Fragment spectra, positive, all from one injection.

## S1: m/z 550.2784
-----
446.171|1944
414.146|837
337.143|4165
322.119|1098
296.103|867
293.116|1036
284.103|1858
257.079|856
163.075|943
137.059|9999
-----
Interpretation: Best ion formula, uncertain: C32H40NO7+. Confidence 0.77. Retention 5.8 min.
Peak assignments: 446.171 C27H26O6+•; 337.143 C21H21O4+; 322.119 C20H18O4+•; 293.116 C19H17O3+; 284.103 C17H16O4+•; 257.079 C15H13O4+; 163.075 C10H11O2+; 137.059 C8H9O2+

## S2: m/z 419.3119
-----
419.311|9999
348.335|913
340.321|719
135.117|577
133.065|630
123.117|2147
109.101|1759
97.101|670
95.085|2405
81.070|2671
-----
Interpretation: Best ion formula, uncertain: C24H44NaO4+. Another ion of the same compound would help confirm this. Confidence 0.74. Retention 6.7 min.
Peak assignments: 419.311 C24H44NaO4+ (precursor); 135.117 C10H15+; 133.065 C9H9O+; 123.117 C9H15+; 109.101 C8H13+; 97.101 C7H13+; 95.085 C7H11+; 81.070 C6H9+

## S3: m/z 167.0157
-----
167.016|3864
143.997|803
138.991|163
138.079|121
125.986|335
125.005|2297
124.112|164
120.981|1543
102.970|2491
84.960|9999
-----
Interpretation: Reads as inorganic or metal-containing ion. Confidence 0.80. Retention 2.5 min.

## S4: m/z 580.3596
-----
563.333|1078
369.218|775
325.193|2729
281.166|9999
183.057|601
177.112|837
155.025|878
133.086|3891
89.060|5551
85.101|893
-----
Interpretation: Likely formula C29H51ClO8 ([M+NH4]+, ion C29H55ClNO8+). Confidence 0.79. Retention 5.8 min.
Peak assignments: 563.333 C29H52ClO8+ (loss of NH3); 281.166 C17H26ClO+; 183.057 C10H12ClO+; 155.025 C8H8ClO+; 85.101 C6H13+
Ranked candidates for C29H51ClO8 [M+NH4]+: CCCCCCCCCc1ccc(OCCOCCOCCOCCOCCOCCOCCO)c(Cl)c1 (in silico) 0.16; something else 0.84

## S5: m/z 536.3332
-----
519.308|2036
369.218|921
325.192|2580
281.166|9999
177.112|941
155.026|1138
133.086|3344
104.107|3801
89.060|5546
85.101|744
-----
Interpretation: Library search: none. Formula: undetermined. Neutral losses: NH3 to 519.308. Low-mass fragments fit 133.086 C6H13O3+, 104.107 C5H14NO+, 89.060 C4H9O2+, 85.101 C6H13+. Retention 5.8 min.

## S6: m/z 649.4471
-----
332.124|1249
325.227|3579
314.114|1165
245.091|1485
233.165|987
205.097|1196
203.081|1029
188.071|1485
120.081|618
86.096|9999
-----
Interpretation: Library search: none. Formula: undetermined. Low-mass fragments fit 120.081 C8H10N+, 86.096 C5H12N+. Retention 3.2 min.

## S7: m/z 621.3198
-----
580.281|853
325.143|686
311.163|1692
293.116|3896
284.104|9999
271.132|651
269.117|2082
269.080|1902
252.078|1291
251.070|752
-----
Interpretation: Best ion formula, uncertain: C40H45O6+. Confidence 0.51. Retention 6.8 min.
Peak assignments: 325.143 C20H21O4+; 311.163 C20H23O3+; 293.116 C19H17O3+; 284.104 C17H16O4+•; 271.132 C17H19O3+; 269.117 C17H17O3+; 269.080 C16H13O4+; 252.078 C16H12O3+•; 251.070 C16H11O3+

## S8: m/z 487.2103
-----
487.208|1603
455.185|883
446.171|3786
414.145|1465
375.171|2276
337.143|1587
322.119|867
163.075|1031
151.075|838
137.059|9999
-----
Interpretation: Best ion formula, uncertain: C30H31O6+. Confidence 0.78. Retention 5.8 min.
Peak assignments: 487.208 C30H31O6+ (precursor); 455.185 C29H27O5+ (loss of CH4O); 446.171 C27H26O6+•; 414.145 C26H22O5+•; 337.143 C21H21O4+ (loss of C9H10O2); 163.075 C10H11O2+; 151.075 C9H11O2+; 137.059 C8H9O2+

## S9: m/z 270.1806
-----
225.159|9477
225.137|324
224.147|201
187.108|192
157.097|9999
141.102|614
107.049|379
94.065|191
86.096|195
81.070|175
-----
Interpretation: Likely formula C13H23N3O3 ([M+H]+, ion C13H24N3O3+). Confidence 0.87. Retention 3.2 min.
Peak assignments: 225.159 C12H21N2O2+ (loss of CH3NO); 157.097 C7H13N2O2+ (loss of C6H11NO); 141.102 C7H13N2O+ (loss of C6H11NO2)

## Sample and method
Source: Homo sapiens
MS platform: Q Exactive
Clinical group: no disease reported
Extract: methanol-water (1:1)
Material: tooth powder
Method: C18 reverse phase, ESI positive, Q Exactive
Title: phase2 1000 teeth
